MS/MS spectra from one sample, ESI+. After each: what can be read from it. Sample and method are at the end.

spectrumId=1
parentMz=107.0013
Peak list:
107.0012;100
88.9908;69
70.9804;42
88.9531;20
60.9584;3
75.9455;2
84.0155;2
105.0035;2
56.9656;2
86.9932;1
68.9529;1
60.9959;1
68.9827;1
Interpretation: Precursor loses H2O to 88.9908, 2 H2O to 70.9804. Elutes at 0.7 min.

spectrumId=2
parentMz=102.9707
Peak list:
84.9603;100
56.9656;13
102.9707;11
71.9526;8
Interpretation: Likely inorganic or metal-containing ion. Elutes at 0.7 min.

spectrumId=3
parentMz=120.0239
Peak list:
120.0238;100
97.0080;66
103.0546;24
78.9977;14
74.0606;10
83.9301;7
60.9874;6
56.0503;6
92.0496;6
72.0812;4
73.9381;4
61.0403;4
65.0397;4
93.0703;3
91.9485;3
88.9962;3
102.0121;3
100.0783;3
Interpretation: Unknown. Elutes at 0.6 min.

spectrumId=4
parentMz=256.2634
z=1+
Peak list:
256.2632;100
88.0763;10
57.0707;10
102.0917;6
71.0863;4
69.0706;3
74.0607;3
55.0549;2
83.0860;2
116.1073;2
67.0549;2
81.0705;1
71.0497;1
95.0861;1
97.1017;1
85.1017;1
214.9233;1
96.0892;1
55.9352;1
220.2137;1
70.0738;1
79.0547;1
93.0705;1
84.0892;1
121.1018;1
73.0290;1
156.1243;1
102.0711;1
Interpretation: [M+H]+ of C16H33NO; probably Palmitamide, CCCCCCCCCCCCCCCC(N)=O or a near isomer. Class: Fatty Acyls. Elutes at 0.6 min.
Peak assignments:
  256.2632: precursor
  121.1018: C9H13+ loss of C7H21NO
  116.1073: C6H14NO+ loss of C10H20
  102.0917: C5H12NO+ loss of C11H22
  97.1017: C7H13+ loss of C9H21NO
  95.0861: C7H11+ loss of C9H23NO
  93.0705: C7H9+ loss of C9H25NO
  88.0763: C4H10NO+ loss of C12H24
  85.1017: C6H13+ loss of C10H21NO
  83.0860: C6H11+ loss of C10H23NO
  81.0705: C6H9+ loss of C10H25NO
  79.0547: C6H7+ loss of C10H27NO
  74.0607: C3H8NO+ loss of C13H26
  71.0863: C5H11+ loss of C11H23NO
  71.0497: C4H7O+ loss of C12H27N
  69.0706: C5H9+ loss of C11H25NO
  67.0549: C5H7+ loss of C11H27NO
  57.0707: C4H9+ loss of C12H25NO
  55.0549: C4H7+
Ranked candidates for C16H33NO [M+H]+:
  Palmitamide, CCCCCCCCCCCCCCCC(N)=O, p=72%
  other, p=28%

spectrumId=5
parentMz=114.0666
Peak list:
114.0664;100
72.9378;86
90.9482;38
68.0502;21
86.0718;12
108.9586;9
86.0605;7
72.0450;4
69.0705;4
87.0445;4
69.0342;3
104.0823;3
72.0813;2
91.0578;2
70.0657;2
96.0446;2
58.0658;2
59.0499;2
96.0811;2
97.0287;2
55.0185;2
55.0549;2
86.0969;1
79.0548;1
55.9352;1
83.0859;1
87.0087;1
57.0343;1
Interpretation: Best ion formula, uncertain: C4H8N3O+. Elutes at 0.7 min.

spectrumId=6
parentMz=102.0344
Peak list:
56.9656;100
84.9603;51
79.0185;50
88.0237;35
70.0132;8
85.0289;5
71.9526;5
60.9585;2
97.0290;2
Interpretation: No annotation. Elutes at 0.7 min.

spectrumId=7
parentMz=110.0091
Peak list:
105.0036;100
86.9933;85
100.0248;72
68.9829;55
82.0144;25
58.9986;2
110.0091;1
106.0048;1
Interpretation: Probably not a sample metabolite as such: magnesium adduct ion, MgC3H4NO2+. Elutes at 0.7 min.

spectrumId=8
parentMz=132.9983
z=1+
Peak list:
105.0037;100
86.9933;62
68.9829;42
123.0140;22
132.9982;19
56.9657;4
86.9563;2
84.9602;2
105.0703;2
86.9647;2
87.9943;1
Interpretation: Probably not a sample metabolite as such: magnesium adduct ion, MgC2H5O5+. Elutes at 0.7 min.

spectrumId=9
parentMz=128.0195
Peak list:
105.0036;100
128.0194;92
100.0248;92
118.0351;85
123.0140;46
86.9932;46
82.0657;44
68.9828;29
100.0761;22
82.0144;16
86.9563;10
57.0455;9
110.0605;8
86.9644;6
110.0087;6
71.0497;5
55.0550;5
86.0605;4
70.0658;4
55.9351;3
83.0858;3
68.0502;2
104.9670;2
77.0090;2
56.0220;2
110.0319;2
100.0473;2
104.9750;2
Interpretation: Probably not a sample metabolite as such: magnesium adduct ion, MgC3H6NO3+. Elutes at 0.7 min.

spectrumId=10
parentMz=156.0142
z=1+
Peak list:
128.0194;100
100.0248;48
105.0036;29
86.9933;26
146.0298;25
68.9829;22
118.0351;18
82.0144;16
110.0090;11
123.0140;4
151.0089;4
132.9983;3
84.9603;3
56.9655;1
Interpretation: Probably not a sample metabolite as such: magnesium adduct ion, MgC4H6NO4+. Elutes at 0.7 min.

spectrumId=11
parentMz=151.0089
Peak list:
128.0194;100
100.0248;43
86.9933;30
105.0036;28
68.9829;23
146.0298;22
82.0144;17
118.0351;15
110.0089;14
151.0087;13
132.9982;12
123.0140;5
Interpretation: Probably not a sample metabolite as such: magnesium adduct ion, MgC3H6NO3Na+. Elutes at 0.7 min.

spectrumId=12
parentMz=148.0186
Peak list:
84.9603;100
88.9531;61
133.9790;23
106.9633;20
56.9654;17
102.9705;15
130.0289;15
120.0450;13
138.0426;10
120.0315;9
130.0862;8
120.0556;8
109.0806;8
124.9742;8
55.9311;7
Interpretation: Likely inorganic or metal-containing ion. Elutes at 0.7 min.

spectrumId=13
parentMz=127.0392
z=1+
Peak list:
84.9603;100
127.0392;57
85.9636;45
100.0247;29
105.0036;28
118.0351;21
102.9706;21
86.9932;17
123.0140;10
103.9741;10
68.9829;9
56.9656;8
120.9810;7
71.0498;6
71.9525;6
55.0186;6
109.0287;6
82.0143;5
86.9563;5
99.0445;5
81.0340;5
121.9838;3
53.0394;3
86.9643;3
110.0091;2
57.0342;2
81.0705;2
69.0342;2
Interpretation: Best ion formula, uncertain: C6H7O3+. A better scan would help confirm this. Some main peaks are unassigned, so the spectrum may be mixed. Elutes at 0.7 min.

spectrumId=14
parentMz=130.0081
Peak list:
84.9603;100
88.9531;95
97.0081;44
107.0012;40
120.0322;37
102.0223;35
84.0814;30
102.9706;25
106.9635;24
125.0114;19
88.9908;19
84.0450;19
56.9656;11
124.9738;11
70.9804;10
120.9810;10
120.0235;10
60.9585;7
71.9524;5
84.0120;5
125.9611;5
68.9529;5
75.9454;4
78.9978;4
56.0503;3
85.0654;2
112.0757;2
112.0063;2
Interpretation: No annotation. Elutes at 0.7 min.

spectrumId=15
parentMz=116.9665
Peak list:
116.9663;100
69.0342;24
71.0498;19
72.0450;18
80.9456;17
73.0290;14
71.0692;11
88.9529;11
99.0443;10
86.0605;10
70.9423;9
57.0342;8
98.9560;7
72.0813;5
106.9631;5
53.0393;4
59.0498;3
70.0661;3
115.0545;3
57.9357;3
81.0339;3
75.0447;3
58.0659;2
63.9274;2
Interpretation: Precursor loses H2O to 98.9560, 2 H2O to 80.9456. Elutes at 0.6 min.

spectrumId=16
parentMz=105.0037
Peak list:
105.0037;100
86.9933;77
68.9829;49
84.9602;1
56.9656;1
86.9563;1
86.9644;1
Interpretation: Probably not a sample metabolite as such: magnesium adduct ion, MgCH5O4+. Elutes at 0.7 min.

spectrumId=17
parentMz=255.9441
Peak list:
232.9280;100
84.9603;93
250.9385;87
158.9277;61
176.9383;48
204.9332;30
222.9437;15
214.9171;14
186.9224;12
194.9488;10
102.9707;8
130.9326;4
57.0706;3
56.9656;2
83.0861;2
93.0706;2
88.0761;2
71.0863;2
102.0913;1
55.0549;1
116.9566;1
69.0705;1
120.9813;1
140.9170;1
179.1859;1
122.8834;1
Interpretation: Likely inorganic or metal-containing ion. Elutes at 0.7 min.

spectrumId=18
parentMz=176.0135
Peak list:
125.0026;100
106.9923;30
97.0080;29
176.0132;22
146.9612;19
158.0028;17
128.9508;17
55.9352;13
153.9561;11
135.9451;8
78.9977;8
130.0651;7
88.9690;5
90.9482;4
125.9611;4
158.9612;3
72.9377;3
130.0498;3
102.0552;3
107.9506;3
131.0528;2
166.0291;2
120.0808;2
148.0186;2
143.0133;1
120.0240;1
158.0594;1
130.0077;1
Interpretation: Precursor loses H2O to 158.0028. Elutes at 0.7 min.

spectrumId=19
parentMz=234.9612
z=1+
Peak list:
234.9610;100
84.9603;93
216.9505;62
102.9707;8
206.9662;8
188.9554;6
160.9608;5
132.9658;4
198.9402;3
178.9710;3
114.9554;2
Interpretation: Likely inorganic or metal-containing ion. Elutes at 0.7 min.

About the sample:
Organism: Homo sapiens
Study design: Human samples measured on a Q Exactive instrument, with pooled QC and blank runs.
Sample metadata: method: Q Exactive
Data set: data grenoble-08-06-2020-blabla
Tags: chu
